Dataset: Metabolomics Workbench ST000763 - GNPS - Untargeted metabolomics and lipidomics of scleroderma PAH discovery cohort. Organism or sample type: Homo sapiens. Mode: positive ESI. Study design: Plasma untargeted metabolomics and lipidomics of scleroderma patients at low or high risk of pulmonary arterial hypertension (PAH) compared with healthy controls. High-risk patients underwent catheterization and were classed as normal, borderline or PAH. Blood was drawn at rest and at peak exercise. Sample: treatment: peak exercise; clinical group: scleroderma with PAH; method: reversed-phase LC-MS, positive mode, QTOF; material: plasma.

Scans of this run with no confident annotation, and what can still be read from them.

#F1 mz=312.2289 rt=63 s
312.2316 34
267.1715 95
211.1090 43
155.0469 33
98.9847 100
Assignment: C14H35NO4P+; most likely C14H31O4P as [M+NH4]+. No structure assigned. Likely class: Organic phosphoric acids and derivatives.
Structure candidates for C14H31O4P [M+NH4]+, most likely first: dibutyl hexyl phosphate, CCCCCCOP(=O)(OCCCC)OCCCC 11% | butyl ethyl octyl phosphate, CCCCCCCCOP(=O)(OCC)OCCCC 4% | other 85%
Fragment ions: 312.2316 precursor | 267.1715 C12H28O4P+ (C2H7N lost) | 211.1090 C8H20O4P+ | 155.0469 C4H12O4P+ | 98.9847 H4O4P+

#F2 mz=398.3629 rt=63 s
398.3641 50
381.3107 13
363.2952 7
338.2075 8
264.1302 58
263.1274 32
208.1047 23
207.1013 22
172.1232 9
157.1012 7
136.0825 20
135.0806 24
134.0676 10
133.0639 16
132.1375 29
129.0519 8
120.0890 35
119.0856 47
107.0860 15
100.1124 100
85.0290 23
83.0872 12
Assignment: Tentative composition C24H48NO3+.

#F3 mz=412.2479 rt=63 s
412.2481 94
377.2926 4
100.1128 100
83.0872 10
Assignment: Fragments with one fitting formula: 100.1128 C6H14N+. Formula candidates: C25H34NO4+, score 0.25.

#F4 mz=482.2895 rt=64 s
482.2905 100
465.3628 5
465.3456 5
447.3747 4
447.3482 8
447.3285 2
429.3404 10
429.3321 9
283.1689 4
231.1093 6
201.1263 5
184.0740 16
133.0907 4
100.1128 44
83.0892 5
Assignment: Fragments with one fitting formula: 100.1128 C6H14N+. Formula candidates: C29H40NO5+, score 0.10.

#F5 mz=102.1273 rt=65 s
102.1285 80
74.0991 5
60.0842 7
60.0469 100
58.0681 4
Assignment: Tentative composition C6H16N+.

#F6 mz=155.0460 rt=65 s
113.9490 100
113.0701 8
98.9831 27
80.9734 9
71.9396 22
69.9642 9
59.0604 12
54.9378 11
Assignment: Reads as inorganic or metal-containing ion.

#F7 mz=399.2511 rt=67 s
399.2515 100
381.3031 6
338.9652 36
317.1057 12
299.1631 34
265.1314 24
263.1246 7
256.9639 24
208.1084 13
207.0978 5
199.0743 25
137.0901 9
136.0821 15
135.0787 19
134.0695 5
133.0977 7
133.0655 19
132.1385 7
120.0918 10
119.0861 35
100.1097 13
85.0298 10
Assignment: Tentative composition C18H40O7P+. A better scan would help confirm this.

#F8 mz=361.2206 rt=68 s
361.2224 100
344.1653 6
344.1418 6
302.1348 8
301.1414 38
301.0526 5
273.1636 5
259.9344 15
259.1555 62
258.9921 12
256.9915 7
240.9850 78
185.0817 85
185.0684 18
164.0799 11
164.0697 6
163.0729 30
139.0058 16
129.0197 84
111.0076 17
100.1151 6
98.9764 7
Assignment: Ion formula C18H33O7+; adduct and structure open. A better scan would help confirm this.
